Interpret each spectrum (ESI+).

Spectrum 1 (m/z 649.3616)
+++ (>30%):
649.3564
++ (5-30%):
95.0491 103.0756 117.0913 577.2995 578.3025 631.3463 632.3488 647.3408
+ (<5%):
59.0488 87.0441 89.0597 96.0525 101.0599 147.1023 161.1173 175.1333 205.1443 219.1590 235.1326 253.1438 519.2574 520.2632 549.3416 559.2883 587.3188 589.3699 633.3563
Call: Precursor loses H2O to 631.3463. Low-mass fragments fit 147.1023 C7H15O3+, 89.0597 C4H9O2+, 87.0441 C4H7O2+, 59.0488 C3H7O+. No formula scored well. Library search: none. Eluted at 28.7 min.

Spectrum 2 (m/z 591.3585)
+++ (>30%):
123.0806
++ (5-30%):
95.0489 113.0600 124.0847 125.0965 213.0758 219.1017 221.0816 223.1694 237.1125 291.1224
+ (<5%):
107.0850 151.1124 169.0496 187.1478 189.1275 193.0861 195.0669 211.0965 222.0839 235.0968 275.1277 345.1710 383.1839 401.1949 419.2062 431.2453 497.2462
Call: Formula candidates: C33H51O9+ 0.43. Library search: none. Eluted at 28.7 min.

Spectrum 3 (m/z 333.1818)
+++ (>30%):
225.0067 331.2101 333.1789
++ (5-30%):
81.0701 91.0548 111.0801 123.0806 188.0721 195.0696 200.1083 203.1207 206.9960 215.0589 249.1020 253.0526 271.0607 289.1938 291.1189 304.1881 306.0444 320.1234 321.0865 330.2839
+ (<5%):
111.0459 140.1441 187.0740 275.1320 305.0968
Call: Composition C16H26N2NaO4+; not identified further. Another ion of the same compound would help confirm this. Much of the strong signal is not assigned to this ion. Eluted at 29.2 min.

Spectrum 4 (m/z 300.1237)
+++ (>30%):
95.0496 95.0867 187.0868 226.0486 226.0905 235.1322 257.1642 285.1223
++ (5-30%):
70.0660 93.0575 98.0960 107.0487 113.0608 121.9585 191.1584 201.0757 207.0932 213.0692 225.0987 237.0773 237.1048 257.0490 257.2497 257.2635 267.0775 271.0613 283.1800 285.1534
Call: Low-mass fragments fit 113.0608 C6H9O2+, 98.0960 C6H12N+, 95.0867 C7H11+, 70.0660 C4H8N+. No formula scored well. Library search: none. Eluted at 29.3 min.

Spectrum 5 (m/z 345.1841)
+++ (>30%):
186.0916 [C12H12NO+]
++ (5-30%):
138.0911 [C8H12NO+] 140.1071 [C8H14NO+] 187.0943 188.1073 [C12H14NO+] 218.1170 [C13H16NO2+]
+ (<5%):
69.0686 72.0803 91.0535 [C7H7+] 93.0697 110.0966 120.0823 139.0958 141.1118 142.1106 180.1017 187.1544 202.1070 202.1229 204.0655 219.1220 240.2316 246.1127 [C14H16NO3+ loss of C5H9NO] 255.1508 257.1659 287.1483 343.1167 345.1883
Call: Ion formula probably C19H25N2O4+. Eluted at 29.3 min.

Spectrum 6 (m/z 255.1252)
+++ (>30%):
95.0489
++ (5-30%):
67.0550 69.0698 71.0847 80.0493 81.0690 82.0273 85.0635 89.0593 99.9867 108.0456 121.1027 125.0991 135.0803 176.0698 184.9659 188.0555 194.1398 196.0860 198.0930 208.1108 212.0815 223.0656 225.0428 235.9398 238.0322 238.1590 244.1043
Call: Low-mass fragments fit 108.0456 C6H6NO+, 89.0593 C4H9O2+, 80.0493 C5H6N+, 71.0847 C5H11+, 69.0698 C5H9+, 67.0550 C5H7+. No formula scored well. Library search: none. Eluted at 29.4 min.

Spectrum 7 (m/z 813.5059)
+++ (>30%):
125.0966 [C8H13O+] 235.1328 [C14H19O3+] 253.1438 [C14H21O4+]
++ (5-30%):
89.0589 [C4H9O2+] 95.0497 [C6H7O+] 97.1008 [C7H13+] 103.0752 [C5H11O2+] 143.1066 [C8H15O2+] 189.1280 [C13H17O+] 193.1593 [C13H21O+] 195.1379 [C12H19O2+] 217.1228 [C14H17O2+] 239.1282 [C13H19O4+] 247.1336 [C15H19O3+] 254.1463 265.1436 [C15H21O4+] 267.1598 [C15H23O4+] 271.1536 [C14H23O5+] 283.1527 [C15H23O5+] 343.1881 [C21H27O4+] 347.2225 [C21H31O4+] 387.2187 [C23H31O5+] 469.2593 487.2699 517.2800 810.5117 811.5086 813.5120
Call: C43H73O14+; most likely C43H72O14 as [M+H]+. No structure assigned. Eluted at 29.4 min.

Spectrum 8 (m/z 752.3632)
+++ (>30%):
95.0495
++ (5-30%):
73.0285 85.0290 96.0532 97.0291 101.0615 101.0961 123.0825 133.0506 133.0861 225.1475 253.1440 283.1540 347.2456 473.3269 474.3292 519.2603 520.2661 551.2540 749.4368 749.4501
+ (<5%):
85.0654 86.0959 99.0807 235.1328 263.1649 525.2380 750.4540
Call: Low-mass fragments fit 97.0291 C5H5O2+, 85.0290 C4H5O2+, 73.0285 C3H5O2+. No formula scored well. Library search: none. Eluted at 29.5 min.

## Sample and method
Organism: Nocardia
Mass spectrometer: maXis
Preparation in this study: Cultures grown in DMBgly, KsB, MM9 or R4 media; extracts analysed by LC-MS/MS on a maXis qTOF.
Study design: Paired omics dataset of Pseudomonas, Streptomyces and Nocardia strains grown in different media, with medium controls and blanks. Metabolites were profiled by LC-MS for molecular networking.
This injection: strain: IFM0406; medium: MM9
Dataset: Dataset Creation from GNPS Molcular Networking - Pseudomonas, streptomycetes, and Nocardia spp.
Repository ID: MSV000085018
